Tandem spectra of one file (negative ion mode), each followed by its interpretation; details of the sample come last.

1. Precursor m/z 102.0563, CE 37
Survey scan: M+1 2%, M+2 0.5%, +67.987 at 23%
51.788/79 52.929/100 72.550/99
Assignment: Ion formula probably C4H8NO2-. May be an in-source fragment. Much of the strong signal is not assigned to this ion. tR 44.8 min.

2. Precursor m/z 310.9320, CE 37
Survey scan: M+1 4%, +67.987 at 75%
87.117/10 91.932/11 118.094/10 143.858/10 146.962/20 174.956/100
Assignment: Reads as inorganic or metal-containing ion. tR 45.0 min.

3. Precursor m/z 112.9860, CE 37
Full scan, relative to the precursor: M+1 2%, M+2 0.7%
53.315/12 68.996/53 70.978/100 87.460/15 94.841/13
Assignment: Ion formula C2F3O2-; adduct and structure open. This scan alone may not settle the call. Much of the strong signal is not assigned to this ion. tR 44.9 min.

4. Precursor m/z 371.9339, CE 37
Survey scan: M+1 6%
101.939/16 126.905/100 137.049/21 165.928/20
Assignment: Reads as inorganic or metal-containing ion. tR 44.6 min.

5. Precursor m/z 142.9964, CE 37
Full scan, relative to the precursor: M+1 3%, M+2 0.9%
72.133/24 75.009/100 [C2H3O3- (CHNaO2 lost)] 75.251/10 77.821/10
Assignment: Ion formula probably C3H4NaO5-. This ion alone may not settle the call. tR 44.6 min.

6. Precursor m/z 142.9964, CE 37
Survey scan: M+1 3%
53.667/8 67.528/7 71.477/38 75.009/100 [C2H3O3- (CHNaO2 lost)] 78.992/7 80.500/7
133.143/8 139.295/8 140.469/8
Assignment: Ion formula probably C3H4NaO5-. This ion alone may not settle the call. tR 45.0 min.

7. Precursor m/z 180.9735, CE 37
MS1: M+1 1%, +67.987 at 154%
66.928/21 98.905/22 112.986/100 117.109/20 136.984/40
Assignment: Reads as inorganic or metal-containing ion. tR 45.2 min.

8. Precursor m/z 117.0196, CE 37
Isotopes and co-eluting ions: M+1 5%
58.471/10 72.602/19 73.030/100 [C3H5O2- (CO2 lost)] 74.373/10 98.028/10 109.516/11
111.281/10 114.307/9 117.020/14 [precursor]
Assignment: Ion C4H5O4-, likely [M-H]- of C4H6O4; structure open. tR 45.1 min.
Candidates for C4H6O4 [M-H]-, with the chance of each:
  16% Succinic acid, O=C(O)CCC(=O)O
  8% CC(O)C(=O)C(=O)O
  3% Methylmalonic acid, CC(C(=O)O)C(=O)O
  73% not listed

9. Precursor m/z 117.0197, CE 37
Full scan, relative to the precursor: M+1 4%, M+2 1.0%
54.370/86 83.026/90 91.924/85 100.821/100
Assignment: Ion formula C4H5O4-; adduct and structure open. This scan alone may not settle the call. Much of the strong signal is not assigned to this ion. tR 44.8 min.

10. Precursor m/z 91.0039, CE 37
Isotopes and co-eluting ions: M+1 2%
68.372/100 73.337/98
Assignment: Ion formula probably C2H3O4-. This ion alone may not settle the call. Much of the strong signal is not assigned to this ion. tR 44.8 min.

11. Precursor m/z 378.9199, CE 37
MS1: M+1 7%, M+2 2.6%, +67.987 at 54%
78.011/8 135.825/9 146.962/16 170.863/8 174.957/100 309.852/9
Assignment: Reads as inorganic or metal-containing ion. tR 45.1 min.

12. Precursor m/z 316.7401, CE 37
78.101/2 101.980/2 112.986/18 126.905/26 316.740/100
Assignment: Reads as inorganic or metal-containing ion. tR 45.0 min.

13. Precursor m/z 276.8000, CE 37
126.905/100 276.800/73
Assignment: Reads as inorganic or metal-containing ion. tR 44.6 min.

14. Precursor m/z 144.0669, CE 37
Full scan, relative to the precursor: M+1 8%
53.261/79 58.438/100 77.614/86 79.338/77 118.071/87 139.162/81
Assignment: Ion formula C6H10NO3-; adduct and structure open. This scan alone may not settle the call. Much of the strong signal is not assigned to this ion. tR 44.8 min.

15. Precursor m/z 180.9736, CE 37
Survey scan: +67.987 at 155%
52.126/24 54.214/23 75.177/23 97.373/23 112.986/100 [C2F3O2- (CHNaO2 lost)] 136.984/31 [C2HF3NaO2- (CO2 lost)]
167.124/25
Assignment: Ion formula probably C3HF3NaO4-. This ion alone may not settle the call. tR 44.7 min.

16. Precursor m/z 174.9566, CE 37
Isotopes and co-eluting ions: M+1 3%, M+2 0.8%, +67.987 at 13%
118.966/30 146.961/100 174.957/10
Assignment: Reads as inorganic or metal-containing ion. tR 44.8 min.

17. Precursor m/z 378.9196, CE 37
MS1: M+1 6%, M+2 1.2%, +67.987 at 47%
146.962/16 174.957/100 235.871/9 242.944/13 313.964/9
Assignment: Reads as inorganic or metal-containing ion. tR 44.7 min.

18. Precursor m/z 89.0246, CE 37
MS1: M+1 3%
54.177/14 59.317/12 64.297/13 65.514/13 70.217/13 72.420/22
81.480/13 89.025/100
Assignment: Ion formula C3H5O3-; adduct and structure open. This scan alone may not settle the call. Much of the strong signal is not assigned to this ion. tR 44.7 min.

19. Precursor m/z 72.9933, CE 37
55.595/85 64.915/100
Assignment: Ion formula C2HO3-; adduct and structure open. May be an in-source fragment. Much of the strong signal is not assigned to this ion. tR 45.2 min.

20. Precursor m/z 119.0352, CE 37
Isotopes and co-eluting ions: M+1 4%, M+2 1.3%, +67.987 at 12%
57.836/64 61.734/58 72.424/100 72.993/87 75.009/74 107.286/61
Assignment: Ion formula C4H7O4-; adduct and structure open. Much of the strong signal is not assigned to this ion. tR 45.2 min.

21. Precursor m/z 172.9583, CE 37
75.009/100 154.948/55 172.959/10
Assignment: Precursor loses H2O to 154.948. The spectrum may be mixed. tR 44.8 min.

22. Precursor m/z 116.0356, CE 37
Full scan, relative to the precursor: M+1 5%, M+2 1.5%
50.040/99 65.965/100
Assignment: Ion formula C4H6NO3-; adduct and structure open. This scan alone may not settle the call. Much of the strong signal is not assigned to this ion. tR 45.2 min.

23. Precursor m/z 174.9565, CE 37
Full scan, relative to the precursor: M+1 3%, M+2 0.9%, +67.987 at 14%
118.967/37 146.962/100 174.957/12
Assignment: Reads as inorganic or metal-containing ion. tR 45.2 min.

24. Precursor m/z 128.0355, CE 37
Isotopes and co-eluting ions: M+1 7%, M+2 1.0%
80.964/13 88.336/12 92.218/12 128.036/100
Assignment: Ion formula probably C5H6NO3-. This scan alone may not settle the call. tR 45.1 min.

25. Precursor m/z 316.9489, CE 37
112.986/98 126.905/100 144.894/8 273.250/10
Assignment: Reads as inorganic or metal-containing ion. The spectrum may be mixed. tR 44.9 min.

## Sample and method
Sample origin: Mus musculus
Instrument: Thermo Q Exactive Plus Orbitrap
Preparation in this study: Hepatocytes extracted on dry ice with 80:20 methanol:water, dried, reconstituted in acetonitrile:methanol:water; mixed mode HILICpak VT50 2D column, Q Exactive Plus, negative ESI, full MS 65-975 m/z.
This injection: treatment: 5 mM glutamine resupply after glutamine-free medium; material: primary hepatocytes; time: 60 min after glutamine; genotype: wild type; chromatography: Other; HILICpak VT50 2D column (150 mm x 2.0 mm, 5 µm particle size, Shodex, Japan)
Dataset: GLS2KO vs WT mouse hepatocytes
Accession: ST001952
